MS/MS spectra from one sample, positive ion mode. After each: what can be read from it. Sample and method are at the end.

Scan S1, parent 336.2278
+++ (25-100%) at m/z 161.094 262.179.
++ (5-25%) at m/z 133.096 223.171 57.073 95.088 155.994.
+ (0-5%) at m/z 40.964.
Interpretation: Formula candidates: C18H30N3O3+ 0.64. Top candidate: [M+H]+ of C18H29N3O3. Under C18H30N3O3+: peaks explained: 262.179 C16H24NO2+, 223.171 C14H23O2+, 133.096 C5H13N2O2+. Elutes at 407 s.

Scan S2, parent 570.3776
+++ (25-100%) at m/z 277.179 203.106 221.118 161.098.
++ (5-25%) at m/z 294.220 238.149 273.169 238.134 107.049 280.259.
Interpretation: Formula candidates: C27H57NO9P+ 0.44. Elutes at 407 s.

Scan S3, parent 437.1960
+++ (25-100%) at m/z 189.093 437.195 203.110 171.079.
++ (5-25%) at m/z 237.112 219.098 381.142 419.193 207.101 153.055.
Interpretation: Formula candidates: C18H33N2O8S+ 0.12. Elutes at 408 s.

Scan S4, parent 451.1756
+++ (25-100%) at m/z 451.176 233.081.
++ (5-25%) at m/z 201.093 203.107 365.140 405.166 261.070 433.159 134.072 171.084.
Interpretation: Tentative composition C26H27O7+. Elutes at 408 s.
Annotated peaks: 201.093 C13H13O2+; 203.107 C13H15O2+; 233.081 C13H13O4+; 365.140 C22H21O5+ loss of C4H6O2; 451.176 C26H27O7+ precursor

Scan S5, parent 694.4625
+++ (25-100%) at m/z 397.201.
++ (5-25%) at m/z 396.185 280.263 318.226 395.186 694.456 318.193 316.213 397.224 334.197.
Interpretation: Formula candidates: C35H69NO10P+ 0.17. Elutes at 409 s.

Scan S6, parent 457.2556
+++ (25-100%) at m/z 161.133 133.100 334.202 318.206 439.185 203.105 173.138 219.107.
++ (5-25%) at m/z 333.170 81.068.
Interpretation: Tentative composition C27H37O6+. A better scan would help confirm this. Elutes at 410 s.
Annotated peaks: 81.068 C6H9+; 133.100 C10H13+; 161.133 C12H17+; 203.105 C13H15O2+; 333.170 C19H25O5+

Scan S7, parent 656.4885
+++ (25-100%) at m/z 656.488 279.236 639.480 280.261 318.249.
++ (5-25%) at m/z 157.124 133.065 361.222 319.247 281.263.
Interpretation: By mass alone: 157.124 C9H17O2+. Elutes at 413 s.

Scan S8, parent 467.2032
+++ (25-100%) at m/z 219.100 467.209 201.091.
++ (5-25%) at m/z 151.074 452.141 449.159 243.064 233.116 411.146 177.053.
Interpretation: Tentative composition C27H31O7+. A better scan would help confirm this. Elutes at 414 s.
Annotated peaks: 151.074 C9H11O2+; 201.091 C13H13O2+; 219.100 C13H15O3+; 233.116 C14H17O3+; 243.064 C14H11O4+; 411.146 C23H23O7+ loss of C4H8; 467.209 C27H31O7+ precursor

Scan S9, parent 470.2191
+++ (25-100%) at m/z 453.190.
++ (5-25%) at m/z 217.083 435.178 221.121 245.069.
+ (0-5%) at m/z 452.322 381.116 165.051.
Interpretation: Losses from the precursor: NH3 to 453.190. Formula candidates: C24H31F3NO5+ 0.15. Elutes at 416 s.

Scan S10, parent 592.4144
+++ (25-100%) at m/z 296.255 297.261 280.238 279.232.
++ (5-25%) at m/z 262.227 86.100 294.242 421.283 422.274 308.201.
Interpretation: Unknown. Elutes at 417 s.

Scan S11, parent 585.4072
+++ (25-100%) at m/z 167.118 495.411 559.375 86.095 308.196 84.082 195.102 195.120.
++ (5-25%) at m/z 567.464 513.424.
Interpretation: By mass alone: 86.095 C5H12N+, 84.082 C5H10N+. Elutes at 418 s.

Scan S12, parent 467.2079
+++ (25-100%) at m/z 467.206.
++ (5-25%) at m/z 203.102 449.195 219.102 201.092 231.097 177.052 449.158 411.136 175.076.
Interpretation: Tentative composition C27H31O7+. A better scan would help confirm this. Elutes at 420 s.

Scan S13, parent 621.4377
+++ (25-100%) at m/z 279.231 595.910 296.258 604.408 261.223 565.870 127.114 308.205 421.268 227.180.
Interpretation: Losses from the precursor: NH3 to 604.408. Elutes at 420 s.

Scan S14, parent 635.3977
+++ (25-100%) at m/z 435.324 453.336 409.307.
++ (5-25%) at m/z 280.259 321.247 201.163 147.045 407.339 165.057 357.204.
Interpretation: C39H55O7+; most likely C39H54O7 as [M+H]+. No structure assigned. A better scan would help confirm this. Elutes at 420 s.
Annotated peaks: 147.045 C9H7O2+; 201.163 C15H21+; 357.204 C22H29O4+; 409.307 C28H41O2+; 435.324 C30H43O2+; 453.336 C30H45O3+

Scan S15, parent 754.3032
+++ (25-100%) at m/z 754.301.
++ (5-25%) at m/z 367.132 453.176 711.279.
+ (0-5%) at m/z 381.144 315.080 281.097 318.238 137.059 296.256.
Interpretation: Formula candidates: C46H44NO9+ 0.18. Elutes at 423 s.

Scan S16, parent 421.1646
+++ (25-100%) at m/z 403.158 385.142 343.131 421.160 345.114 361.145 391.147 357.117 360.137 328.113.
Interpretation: Losses from the precursor: 2 H2O to 385.142, C2H4O2 to 361.145. Elutes at 424 s.

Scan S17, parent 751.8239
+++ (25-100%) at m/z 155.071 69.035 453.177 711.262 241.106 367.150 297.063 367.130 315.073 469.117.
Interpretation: By mass alone: 69.035 C4H5O+. Elutes at 424 s.

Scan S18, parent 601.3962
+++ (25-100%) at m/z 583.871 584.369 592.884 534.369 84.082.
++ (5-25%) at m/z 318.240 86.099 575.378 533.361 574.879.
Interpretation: Losses from the precursor: NH3 to 584.369. By mass alone: 84.082 C5H10N+. Elutes at 431 s.

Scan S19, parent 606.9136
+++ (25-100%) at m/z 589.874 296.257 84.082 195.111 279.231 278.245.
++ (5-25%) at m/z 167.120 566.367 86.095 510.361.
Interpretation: By mass alone: 86.095 C5H12N+, 84.082 C5H10N+. Elutes at 431 s.

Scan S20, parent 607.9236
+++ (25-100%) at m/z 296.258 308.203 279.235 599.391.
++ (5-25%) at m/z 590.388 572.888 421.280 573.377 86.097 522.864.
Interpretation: Losses from the precursor: H2O + NH3 to 572.888. By mass alone: 86.097 C5H12N+. Elutes at 432 s.

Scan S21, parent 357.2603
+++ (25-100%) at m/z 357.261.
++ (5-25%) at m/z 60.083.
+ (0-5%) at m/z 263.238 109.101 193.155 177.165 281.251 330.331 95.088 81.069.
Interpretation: Composition C18H38NaO5+; not identified further. This ion alone may not settle the call. Elutes at 438 s.

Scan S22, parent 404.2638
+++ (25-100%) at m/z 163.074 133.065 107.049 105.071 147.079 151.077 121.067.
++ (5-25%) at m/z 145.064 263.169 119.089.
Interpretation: C20H38NO7+; most likely C20H34O7 as [M+NH4]+. No structure assigned. Elutes at 441 s.
Annotated peaks: 105.071 C8H9+; 107.049 C7H7O+; 133.065 C9H9O+; 145.064 C10H9O+; 147.079 C10H11O+; 151.077 C9H11O2+

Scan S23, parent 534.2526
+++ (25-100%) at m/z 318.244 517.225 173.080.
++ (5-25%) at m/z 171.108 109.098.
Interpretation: Losses from the precursor: NH3 to 517.225. Formula candidates: C28H40NO7S+ 0.15. Elutes at 441 s.

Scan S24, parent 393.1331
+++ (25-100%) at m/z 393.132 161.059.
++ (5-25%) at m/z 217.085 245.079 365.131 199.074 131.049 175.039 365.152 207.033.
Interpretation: Tentative composition C23H21O6+. Elutes at 442 s.
Possible structures for C23H20O6 [M+H]+ (probability): C#CCOc1ccc(C(C)(C)c2ccc(OCC#C)c(C(=O)O)c2)cc1C(=O)O: 4%; C#CCOc1cc(C(=O)O)cc(C(C)(C)c2cc(OCC#C)cc(C(=O)O)c2)c1: 3%; C#CCOc1c(C(=O)O)cccc1C(C)(C)c1cccc(C(=O)O)c1OCC#C: 3%; none of these: 90%
Annotated peaks: 131.049 C9H7O+; 161.059 C10H9O2+; 175.039 C10H7O3+; 217.085 C13H13O3+; 245.079 C14H13O4+; 393.132 C23H21O6+ precursor

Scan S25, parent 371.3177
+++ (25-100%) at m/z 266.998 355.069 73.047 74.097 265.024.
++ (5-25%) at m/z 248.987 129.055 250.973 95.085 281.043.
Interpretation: Reads as siloxane background ion. Elutes at 442 s.

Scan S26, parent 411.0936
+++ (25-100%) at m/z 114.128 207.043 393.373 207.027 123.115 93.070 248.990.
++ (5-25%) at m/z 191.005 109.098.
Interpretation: By mass alone: 114.128 C7H16N+, 93.070 C7H9+. Elutes at 443 s.

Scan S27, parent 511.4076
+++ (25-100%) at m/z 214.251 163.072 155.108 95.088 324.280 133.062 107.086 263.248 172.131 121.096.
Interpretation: By mass alone: 155.108 C9H15O2+, 121.096 C4H13N2O2+, 107.086 C8H11+. Elutes at 444 s.

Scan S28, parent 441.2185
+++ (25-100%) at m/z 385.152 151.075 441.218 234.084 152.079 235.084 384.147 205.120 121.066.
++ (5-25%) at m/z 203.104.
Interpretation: Tentative composition C26H31O6+. The selected precursor is its M+2 isotope peak. Elutes at 445 s.

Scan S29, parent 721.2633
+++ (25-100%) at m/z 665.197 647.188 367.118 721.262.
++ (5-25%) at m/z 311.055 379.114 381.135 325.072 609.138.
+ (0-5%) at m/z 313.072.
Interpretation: Tentative composition C42H41O11+. Elutes at 446 s.
Annotated peaks: 311.055 C17H11O6+; 313.072 C17H13O6+; 325.072 C18H13O6+; 367.118 C21H19O6+; 381.135 C22H21O6+; 609.138 C34H25O11+; 647.188 C38H31O10+ loss of C4H10O; 665.197 C38H33O11+ loss of C4H8; 721.262 C42H41O11+ precursor

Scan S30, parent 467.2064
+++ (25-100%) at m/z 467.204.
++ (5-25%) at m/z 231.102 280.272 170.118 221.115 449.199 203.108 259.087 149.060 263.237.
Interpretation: Unassigned. Elutes at 451 s.

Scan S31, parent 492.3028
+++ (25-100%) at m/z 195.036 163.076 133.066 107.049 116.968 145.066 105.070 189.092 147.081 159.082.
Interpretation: By mass alone: 105.070 C8H9+. Elutes at 451 s.

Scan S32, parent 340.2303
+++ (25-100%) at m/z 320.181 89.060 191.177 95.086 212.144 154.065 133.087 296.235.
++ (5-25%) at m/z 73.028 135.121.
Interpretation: By mass alone: 95.086 C7H11+, 89.060 C4H9O2+, 73.028 C3H5O2+. Elutes at 454 s.

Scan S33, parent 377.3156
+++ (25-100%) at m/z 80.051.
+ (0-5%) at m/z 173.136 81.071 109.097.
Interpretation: By mass alone: 80.051 C5H6N+. Formula candidates: C23H41N2O2+ 0.54. Top candidate: [M+H]+ of C23H40N2O2. Elutes at 457 s.

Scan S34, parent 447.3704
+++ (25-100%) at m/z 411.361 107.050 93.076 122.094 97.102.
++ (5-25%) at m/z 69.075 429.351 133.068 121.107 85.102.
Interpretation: By mass alone: 97.102 C7H13+, 85.102 C6H13+. Elutes at 460 s.

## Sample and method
Source given for the study: unidentified soil organisms
Instrument: TripleTOF 5600
Material: soil
Method: positive mode, TripleTOF 5600
Project: Nitrogen deposition soil samples
Tags: untargeted soil metabolomics
MassIVE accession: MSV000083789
